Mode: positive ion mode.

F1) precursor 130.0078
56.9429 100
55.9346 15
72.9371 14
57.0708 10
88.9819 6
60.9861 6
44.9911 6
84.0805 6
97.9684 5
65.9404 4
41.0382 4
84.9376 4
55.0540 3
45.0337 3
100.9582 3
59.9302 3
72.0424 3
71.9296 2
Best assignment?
Reads as inorganic or metal-containing ion. (p = 0.80).

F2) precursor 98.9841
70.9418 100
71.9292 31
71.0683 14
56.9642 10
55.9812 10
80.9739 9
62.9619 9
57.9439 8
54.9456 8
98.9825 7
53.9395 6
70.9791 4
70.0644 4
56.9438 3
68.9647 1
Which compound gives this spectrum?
Reads as inorganic or metal-containing ion. (p = 0.80).

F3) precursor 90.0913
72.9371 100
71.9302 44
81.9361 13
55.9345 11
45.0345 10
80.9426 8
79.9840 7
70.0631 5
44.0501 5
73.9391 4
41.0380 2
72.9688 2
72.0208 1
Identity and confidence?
Neutral losses: C2H7N to 45.0345. The ion is C4H12NO+. Some main peaks are unassigned, so the spectrum may be mixed.

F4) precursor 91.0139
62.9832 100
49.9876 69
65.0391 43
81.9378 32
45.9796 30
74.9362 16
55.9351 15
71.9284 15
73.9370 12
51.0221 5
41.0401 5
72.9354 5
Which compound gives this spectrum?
Reads as inorganic or metal-containing ion. (p = 0.80).

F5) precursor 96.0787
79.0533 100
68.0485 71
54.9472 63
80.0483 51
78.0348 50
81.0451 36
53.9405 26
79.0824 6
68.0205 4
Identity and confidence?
Neutral losses: NH3 to 79.0533, C2H4 to 68.0485.

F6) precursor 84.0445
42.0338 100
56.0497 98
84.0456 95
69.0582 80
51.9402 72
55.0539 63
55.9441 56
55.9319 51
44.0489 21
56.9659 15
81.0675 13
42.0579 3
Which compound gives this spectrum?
Neutral losses: CO to 56.0497, C2H2O to 42.0338. By mass alone: 56.0497 C3H6N+, 44.0489 C2H6N+, 42.0338 C2H4N+.

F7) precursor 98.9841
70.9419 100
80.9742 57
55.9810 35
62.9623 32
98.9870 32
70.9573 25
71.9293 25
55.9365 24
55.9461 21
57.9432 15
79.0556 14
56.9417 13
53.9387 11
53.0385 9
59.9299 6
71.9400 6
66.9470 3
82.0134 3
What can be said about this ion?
Reads as inorganic or metal-containing ion. (p = 0.80).

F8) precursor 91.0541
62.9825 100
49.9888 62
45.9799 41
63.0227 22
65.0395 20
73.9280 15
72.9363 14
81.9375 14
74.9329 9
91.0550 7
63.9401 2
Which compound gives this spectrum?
Neutral losses: C2H4 to 63.0227. By mass alone: 63.0227 C5H3+.

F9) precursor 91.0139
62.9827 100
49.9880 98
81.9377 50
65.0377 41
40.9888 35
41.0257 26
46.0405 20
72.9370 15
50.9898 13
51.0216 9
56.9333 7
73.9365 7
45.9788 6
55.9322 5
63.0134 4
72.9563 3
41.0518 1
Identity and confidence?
Reads as inorganic or metal-containing ion. (p = 0.80).

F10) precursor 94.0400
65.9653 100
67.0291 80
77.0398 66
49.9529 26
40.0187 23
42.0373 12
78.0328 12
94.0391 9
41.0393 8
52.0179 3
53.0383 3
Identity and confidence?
Neutral losses: HCN to 67.0291. Tentative composition C4H4N3+. The call may need more than this one scan. Some main peaks are unassigned, so the spectrum may be mixed.

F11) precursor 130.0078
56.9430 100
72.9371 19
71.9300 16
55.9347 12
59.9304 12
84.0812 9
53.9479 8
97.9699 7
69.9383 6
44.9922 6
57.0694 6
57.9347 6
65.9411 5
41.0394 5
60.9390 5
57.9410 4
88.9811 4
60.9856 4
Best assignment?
Reads as inorganic or metal-containing ion. (p = 0.80).

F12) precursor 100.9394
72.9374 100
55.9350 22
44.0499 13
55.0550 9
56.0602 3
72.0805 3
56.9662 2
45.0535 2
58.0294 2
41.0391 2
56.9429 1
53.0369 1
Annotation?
Reads as inorganic or metal-containing ion. (p = 0.80).

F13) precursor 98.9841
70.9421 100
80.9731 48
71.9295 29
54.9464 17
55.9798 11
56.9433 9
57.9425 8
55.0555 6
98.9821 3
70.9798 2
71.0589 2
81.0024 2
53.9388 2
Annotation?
Reads as inorganic or metal-containing ion. (p = 0.80).

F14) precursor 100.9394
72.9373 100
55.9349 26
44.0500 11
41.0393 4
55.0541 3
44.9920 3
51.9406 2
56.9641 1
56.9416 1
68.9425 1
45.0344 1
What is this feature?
Reads as inorganic or metal-containing ion. (p = 0.80).

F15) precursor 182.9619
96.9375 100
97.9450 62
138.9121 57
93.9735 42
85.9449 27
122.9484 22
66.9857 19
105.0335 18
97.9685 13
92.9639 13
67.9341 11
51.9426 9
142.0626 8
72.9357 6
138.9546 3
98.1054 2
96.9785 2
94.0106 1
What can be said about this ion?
Reads as inorganic or metal-containing ion. (p = 0.80).

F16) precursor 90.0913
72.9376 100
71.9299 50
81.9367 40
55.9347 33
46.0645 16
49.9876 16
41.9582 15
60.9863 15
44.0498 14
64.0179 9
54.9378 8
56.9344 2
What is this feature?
Neutral losses: C2H6O to 44.0498. Fragments: 46.0645 C2H8N+, 44.0498 C2H6N+. The ion is C4H12NO+. Some main peaks are unassigned, so the spectrum may be mixed.

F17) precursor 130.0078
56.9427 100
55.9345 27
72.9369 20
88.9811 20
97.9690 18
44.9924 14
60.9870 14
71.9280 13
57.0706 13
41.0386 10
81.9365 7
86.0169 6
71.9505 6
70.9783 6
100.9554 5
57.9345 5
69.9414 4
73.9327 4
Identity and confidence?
Reads as inorganic or metal-containing ion. (p = 0.80).

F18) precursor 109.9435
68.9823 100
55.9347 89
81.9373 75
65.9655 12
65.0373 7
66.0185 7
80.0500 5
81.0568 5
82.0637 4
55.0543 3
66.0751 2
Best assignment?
Reads as inorganic or metal-containing ion. (p = 0.80).

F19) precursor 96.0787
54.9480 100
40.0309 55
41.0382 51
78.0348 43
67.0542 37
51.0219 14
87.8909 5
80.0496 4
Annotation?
Neutral losses: C2H7N to 51.0219. By mass alone: 67.0542 C5H7+, 41.0382 C3H5+.

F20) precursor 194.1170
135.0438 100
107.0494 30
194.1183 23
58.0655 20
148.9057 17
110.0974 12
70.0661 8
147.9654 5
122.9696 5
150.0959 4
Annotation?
Neutral losses: C3H9N to 135.0438. Tentatively (4-carboxyphenyl)methyl-trimethylazanium, C[N+](C)(C)Cc1ccc(C(=O)O)cc1 (C11H16NO2, [M]+). (p = 0.55).
Chance of each structure for C11H16NO2 [M]+: (4-carboxyphenyl)methyl-trimethylazanium, C[N+](C)(C)Cc1ccc(C(=O)O)cc1: 55% | (3-carboxyphenyl)methyl-trimethylazanium, C[N+](C)(C)Cc1cccc(C(=O)O)c1: 6% | other: 39%

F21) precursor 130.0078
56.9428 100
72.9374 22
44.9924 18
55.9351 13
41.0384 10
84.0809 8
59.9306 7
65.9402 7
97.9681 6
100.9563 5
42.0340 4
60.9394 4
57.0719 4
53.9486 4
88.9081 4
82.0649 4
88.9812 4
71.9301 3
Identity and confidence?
Reads as inorganic or metal-containing ion. (p = 0.80).

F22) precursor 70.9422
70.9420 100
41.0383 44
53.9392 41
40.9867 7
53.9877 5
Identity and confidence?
Reads as inorganic or metal-containing ion. (p = 0.65).

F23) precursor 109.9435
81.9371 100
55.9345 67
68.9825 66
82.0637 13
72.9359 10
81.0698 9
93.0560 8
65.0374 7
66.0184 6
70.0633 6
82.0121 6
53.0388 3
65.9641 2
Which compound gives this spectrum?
Reads as inorganic or metal-containing ion. (p = 0.80).

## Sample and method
Organism or sample type: Homo sapiens
MS platform: 6545 Q-TOF LC/MS
Project: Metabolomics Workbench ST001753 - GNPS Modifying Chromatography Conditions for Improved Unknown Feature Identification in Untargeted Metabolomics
